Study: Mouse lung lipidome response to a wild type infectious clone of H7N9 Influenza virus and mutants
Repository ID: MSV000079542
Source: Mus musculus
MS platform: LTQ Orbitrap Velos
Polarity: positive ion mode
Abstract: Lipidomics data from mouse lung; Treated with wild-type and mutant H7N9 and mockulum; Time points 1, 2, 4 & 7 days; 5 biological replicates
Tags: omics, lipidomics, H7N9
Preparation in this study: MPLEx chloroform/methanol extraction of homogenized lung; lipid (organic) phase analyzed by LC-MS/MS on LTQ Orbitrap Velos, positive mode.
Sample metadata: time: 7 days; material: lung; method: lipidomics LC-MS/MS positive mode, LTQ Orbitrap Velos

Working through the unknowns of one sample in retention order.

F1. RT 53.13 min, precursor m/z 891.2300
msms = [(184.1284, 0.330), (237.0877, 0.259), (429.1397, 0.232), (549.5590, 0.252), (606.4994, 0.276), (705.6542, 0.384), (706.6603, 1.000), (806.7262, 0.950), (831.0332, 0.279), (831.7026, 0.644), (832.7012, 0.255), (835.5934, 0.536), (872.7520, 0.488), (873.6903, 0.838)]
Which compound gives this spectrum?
Tentative composition C42H44NaO20+. Much of the strong signal is not assigned to this ion.

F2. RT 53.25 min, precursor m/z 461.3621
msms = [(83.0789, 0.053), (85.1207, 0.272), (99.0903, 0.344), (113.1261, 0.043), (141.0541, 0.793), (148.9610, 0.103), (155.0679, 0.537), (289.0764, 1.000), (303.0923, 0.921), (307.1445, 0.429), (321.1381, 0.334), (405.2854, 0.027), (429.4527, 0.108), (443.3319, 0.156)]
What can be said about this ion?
Ion formula C29H49O4+; adduct and structure open. This scan alone may not settle the call. Much of the strong signal is not assigned to this ion.

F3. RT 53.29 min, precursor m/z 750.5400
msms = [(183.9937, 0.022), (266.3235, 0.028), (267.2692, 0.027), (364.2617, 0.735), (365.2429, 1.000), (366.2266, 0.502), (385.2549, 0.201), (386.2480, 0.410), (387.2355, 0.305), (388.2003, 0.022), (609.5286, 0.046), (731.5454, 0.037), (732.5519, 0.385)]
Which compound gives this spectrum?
Tentative composition C43H77NO7P+. This scan alone may not settle the call.

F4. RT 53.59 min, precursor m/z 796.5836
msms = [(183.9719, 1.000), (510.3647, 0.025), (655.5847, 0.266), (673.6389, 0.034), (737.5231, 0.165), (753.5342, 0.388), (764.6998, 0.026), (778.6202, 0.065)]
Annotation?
Tentative composition C45H83NO8P+. This scan alone may not settle the call. Much of the strong signal is not assigned to this ion.

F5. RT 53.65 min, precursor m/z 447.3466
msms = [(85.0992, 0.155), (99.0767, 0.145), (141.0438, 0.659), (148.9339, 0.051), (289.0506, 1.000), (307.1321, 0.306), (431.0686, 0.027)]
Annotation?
Tentative composition C28H47O4+. This scan alone may not settle the call. Much of the strong signal is not assigned to this ion.

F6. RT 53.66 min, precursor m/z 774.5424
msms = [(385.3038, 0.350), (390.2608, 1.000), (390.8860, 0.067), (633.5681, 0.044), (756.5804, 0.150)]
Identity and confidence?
Ion formula C45H77NO7P+; adduct and structure open. This scan alone may not settle the call.

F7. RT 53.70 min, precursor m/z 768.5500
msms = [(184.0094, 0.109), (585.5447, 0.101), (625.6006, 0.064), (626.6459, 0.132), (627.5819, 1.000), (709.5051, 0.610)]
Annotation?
Tentative composition C41H80NNaO8P+. Class: Glycerophospholipids. This scan alone may not settle the call.
Peaks:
  585.5447 = C36H73O5+
  627.5819 = C39H80O3P+

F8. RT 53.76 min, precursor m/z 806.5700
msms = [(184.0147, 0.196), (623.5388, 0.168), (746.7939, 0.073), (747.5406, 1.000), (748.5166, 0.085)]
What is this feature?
Tentative composition C44H82NNaO8P+. This ion alone may not settle the call. Much of the strong signal is not assigned to this ion.

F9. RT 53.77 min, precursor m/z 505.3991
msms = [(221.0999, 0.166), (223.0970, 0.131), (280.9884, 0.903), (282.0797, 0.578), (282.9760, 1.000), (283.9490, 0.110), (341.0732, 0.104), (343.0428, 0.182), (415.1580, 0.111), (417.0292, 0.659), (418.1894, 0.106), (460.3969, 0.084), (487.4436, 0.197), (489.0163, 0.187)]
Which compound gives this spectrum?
Likely siloxane background ion. This scan alone may not settle the call.

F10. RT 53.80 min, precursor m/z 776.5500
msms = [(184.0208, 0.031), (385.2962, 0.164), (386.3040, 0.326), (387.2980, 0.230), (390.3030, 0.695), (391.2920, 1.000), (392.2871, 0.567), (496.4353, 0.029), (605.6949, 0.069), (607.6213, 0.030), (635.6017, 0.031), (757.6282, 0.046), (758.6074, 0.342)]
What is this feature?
Tentative composition C45H77NO7P+. What was isolated is the M+2 isotope of that ion.

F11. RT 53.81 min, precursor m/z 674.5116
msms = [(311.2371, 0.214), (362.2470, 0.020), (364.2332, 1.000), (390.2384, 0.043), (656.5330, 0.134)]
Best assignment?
Tentative composition C37H73NO7P+. This scan alone may not settle the call.

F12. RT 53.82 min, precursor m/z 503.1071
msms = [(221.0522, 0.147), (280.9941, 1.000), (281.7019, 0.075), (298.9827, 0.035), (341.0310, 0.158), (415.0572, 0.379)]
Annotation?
Likely siloxane background ion. This scan alone may not settle the call.

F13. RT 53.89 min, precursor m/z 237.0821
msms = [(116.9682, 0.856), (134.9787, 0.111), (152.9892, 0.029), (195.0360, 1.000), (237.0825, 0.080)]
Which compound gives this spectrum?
Likely calcium adduct ion: CaC8H21O3S+.

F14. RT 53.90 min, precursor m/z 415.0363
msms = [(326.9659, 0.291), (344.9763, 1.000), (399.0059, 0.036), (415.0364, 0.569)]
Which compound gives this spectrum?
Likely inorganic or metal-containing ion.

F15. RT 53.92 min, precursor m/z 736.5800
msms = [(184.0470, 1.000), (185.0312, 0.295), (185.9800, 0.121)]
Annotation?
Tentative composition C40H83NO8P+. This scan alone may not settle the call.

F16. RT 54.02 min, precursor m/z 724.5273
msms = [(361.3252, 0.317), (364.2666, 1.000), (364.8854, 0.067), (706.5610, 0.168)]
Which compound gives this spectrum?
Ion formula C41H75NO7P+; adduct and structure open. This scan alone may not settle the call.

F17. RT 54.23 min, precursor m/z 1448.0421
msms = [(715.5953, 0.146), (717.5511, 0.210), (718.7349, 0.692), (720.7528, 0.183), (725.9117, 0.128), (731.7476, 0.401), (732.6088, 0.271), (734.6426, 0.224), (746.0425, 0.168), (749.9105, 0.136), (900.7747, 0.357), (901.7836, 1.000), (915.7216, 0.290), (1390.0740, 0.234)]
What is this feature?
Ion formula C82H149N2O14P2+; adduct and structure open. This ion alone may not settle the call. Much of the strong signal is not assigned to this ion.

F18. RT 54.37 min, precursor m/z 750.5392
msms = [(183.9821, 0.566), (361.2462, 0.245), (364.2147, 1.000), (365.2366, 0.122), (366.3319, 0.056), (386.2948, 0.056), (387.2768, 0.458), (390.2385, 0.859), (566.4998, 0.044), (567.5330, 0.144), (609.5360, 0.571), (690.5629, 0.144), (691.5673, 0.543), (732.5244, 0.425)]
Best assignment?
Tentative composition C43H77NO7P+. This scan alone may not settle the call.

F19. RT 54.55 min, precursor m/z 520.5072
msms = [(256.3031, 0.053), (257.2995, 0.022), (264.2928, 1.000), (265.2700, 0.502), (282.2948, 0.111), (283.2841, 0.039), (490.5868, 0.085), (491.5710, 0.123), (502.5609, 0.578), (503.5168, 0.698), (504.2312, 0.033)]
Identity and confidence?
Ion formula C34H66NO2+; adduct and structure open. This scan alone may not settle the call. Much of the strong signal is not assigned to this ion.

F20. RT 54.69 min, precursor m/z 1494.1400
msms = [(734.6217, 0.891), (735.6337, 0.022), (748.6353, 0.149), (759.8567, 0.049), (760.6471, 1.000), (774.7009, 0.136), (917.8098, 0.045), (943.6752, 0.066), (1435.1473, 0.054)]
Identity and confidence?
Tentative composition C80H164N2NaO16P2+. This ion alone may not settle the call. Much of the strong signal is not assigned to this ion.

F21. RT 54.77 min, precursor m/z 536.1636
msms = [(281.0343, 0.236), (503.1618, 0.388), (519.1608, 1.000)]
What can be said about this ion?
Likely siloxane background ion. This scan alone may not settle the call.

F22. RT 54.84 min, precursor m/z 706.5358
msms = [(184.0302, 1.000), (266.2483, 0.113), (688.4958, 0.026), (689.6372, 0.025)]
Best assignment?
Tentative composition C38H77NO8P+. This scan alone may not settle the call.
Peaks:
  266.2483 = C17H32NO+

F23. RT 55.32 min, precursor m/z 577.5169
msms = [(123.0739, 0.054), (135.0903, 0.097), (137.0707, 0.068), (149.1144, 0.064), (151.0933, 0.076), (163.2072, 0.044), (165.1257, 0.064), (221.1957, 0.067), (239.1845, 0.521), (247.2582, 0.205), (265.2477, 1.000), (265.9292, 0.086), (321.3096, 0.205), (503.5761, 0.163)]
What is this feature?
Ion formula C37H69O4+; adduct and structure open. This scan alone may not settle the call.

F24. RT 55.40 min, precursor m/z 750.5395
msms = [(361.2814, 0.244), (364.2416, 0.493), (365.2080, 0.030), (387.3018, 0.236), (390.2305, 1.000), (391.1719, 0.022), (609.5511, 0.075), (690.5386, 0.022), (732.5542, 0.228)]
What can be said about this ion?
Ion formula C43H77NO7P+; adduct and structure open. Class: Glycerophospholipids. This scan alone may not settle the call.
Peaks:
  387.3018 = C22H44O3P+
  390.2305 = C23H35O3P+•

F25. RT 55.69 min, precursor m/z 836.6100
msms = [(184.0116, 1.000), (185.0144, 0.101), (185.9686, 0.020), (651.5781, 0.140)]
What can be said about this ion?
Tentative composition C44H86NO13+. This scan alone may not settle the call. Much of the strong signal is not assigned to this ion.

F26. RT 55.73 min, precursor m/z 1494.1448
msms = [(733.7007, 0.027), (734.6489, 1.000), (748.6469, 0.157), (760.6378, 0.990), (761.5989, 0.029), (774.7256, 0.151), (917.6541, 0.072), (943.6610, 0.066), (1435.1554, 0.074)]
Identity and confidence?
Tentative composition C80H164N2NaO16P2+. This ion alone may not settle the call. Much of the strong signal is not assigned to this ion.

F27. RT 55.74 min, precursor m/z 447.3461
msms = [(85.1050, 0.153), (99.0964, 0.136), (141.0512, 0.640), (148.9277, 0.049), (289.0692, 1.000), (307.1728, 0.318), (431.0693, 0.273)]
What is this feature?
Tentative composition C28H47O4+. This scan alone may not settle the call. Much of the strong signal is not assigned to this ion.

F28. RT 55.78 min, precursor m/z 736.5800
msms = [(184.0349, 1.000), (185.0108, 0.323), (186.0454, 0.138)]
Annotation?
Tentative composition C40H83NO8P+. This scan alone may not settle the call.

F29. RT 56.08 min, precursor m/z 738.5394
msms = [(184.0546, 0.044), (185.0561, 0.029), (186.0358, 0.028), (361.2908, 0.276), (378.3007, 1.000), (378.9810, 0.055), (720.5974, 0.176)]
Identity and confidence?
Likely formula C42H76NO7P ([M+H]+, ion C42H77NO7P+). Class: Glycerophospholipids. This scan alone may not settle the call.
Peaks:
  361.2908 = C27H37+
  378.3007 = C23H40NO3+
